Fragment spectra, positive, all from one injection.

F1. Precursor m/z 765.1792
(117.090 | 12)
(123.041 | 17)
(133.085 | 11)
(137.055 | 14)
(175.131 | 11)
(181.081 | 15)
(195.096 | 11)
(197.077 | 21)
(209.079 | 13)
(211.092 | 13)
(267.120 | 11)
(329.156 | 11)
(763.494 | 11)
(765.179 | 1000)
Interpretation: Best ion formula, uncertain: C32H38NaO20+. A better scan would help confirm this. Elutes at 10.7 min.

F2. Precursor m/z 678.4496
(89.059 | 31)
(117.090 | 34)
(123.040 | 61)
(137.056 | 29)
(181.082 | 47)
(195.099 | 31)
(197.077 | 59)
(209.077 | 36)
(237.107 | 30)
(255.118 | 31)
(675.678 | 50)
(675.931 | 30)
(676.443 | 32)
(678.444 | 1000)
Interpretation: Low-mass fragments fit 89.059 C4H9O2+. Possible markers: 89.059 (polyethylene glycol unit). Elutes at 9.5 min.

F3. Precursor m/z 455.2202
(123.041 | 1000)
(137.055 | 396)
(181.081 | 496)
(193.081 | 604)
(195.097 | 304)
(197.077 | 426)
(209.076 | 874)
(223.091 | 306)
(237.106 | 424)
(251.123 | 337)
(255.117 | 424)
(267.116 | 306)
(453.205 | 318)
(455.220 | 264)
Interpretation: Ranked ion formulas (unconfirmed): C22H35N2O6S+ (92% of fragment height). Elutes at 10.9 min.

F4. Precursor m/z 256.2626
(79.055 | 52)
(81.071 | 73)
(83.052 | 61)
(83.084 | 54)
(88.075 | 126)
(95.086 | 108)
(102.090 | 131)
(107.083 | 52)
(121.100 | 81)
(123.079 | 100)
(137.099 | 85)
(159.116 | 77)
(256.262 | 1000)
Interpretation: Likely formula C16H33NO ([M+H]+, ion C16H34NO+). Elutes at 7.8 min.

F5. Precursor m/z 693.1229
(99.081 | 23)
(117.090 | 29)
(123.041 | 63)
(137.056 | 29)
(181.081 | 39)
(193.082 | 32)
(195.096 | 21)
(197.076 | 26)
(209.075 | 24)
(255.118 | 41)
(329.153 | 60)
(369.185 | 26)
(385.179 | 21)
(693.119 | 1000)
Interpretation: Low-mass fragments fit 99.081 C6H11O+. Elutes at 9.5 min.

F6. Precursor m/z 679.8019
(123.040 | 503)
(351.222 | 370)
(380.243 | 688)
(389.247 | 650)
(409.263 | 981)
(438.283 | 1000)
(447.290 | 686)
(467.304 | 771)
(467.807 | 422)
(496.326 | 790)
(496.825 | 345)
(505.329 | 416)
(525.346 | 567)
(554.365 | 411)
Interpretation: No confident match or formula. Elutes at 10.8 min.

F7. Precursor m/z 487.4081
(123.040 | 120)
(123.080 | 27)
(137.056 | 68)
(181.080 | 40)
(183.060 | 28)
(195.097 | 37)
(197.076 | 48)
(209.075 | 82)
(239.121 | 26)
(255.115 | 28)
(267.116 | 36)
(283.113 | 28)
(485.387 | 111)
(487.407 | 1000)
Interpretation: Not annotated. Elutes at 9.3 min.

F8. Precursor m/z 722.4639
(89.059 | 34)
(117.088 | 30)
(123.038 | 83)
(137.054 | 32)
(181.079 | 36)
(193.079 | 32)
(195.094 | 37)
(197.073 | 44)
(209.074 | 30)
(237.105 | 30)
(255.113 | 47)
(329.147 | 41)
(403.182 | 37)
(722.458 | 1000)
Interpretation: Low-mass fragments fit 89.059 C4H9O2+. Possible markers: 89.059 (polyethylene glycol unit). Elutes at 9.5 min.

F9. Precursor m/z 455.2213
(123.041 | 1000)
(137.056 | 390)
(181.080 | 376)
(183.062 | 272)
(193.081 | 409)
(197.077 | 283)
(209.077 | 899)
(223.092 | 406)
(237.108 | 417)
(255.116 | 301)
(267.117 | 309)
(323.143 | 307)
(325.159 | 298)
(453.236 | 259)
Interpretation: Ranked ion formulas (unconfirmed): C22H35N2O6S+ (92% of fragment height). Elutes at 10.9 min.

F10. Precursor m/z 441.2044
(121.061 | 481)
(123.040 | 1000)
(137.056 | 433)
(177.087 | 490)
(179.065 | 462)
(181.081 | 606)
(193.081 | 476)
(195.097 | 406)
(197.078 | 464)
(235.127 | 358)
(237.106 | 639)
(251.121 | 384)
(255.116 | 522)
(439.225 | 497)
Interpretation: Ranked ion formulas (unconfirmed): C21H33N2O6S+ (90% of fragment height). Elutes at 10.6 min.

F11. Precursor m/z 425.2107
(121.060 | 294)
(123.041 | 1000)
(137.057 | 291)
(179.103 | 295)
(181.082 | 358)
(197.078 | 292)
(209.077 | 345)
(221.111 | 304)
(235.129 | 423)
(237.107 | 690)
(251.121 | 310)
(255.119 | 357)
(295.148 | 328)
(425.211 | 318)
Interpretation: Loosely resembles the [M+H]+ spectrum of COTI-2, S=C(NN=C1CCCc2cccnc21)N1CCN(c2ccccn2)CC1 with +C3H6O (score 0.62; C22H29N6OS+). Elutes at 10.8 min.

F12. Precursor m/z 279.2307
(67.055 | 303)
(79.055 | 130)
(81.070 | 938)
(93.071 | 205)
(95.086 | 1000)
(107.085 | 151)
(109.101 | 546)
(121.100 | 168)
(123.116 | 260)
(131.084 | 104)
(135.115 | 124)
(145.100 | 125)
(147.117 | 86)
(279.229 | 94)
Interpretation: Likely the lipid FA 18:3 (C18H30O2, [M+H]+). (p = 0.82). Elutes at 7.6 min.
Peaks: 279.229 C18H31O2+ (precursor) | 147.117 C11H15+ | 145.100 C11H13+ | 123.116 C9H15+ | 121.100 C9H13+ | 109.101 C8H13+ | 107.085 C8H11+ | 95.086 C7H11+ | 93.071 C7H9+ | 81.070 C6H9+ | 79.055 C6H7+ | 67.055 C5H7+

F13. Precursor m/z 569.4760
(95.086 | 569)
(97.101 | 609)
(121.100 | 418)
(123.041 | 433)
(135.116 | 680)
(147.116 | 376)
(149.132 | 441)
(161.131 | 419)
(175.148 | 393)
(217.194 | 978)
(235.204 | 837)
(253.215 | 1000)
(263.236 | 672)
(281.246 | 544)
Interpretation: Best ion formula, uncertain: C34H65O6+. This ion alone may not settle the call. (p = 0.70). Elutes at 8.3 min.
Peaks: 281.246 C18H33O2+ | 263.236 C18H31O+ | 253.215 C16H29O2+ | 217.194 C16H25+ | 175.148 C13H19+ | 161.131 C12H17+ | 149.132 C11H17+ | 147.116 C11H15+ | 135.116 C10H15+ | 121.100 C9H13+ | 97.101 C7H13+ | 95.086 C7H11+

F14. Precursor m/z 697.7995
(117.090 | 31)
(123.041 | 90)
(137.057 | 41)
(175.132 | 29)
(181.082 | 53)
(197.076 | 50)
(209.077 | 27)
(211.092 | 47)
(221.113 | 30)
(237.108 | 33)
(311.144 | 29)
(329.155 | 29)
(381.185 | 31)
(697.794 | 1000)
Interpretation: No confident match or formula. Elutes at 9.7 min.

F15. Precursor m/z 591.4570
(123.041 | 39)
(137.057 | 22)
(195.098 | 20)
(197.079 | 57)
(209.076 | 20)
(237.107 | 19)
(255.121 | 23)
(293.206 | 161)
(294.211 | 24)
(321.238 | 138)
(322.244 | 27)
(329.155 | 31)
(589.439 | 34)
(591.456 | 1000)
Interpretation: Best ion formula, uncertain: C34H64NaO6+. A better scan would help confirm this. Elutes at 8.3 min.

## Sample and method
Organism: Mus musculus
Mass spectrometer: maXis
Preparation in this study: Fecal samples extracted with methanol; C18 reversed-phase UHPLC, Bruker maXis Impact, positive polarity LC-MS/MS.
Material: feces
Method: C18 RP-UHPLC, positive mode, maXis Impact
Extract: methanol
Title: SEED Mouse Fecal
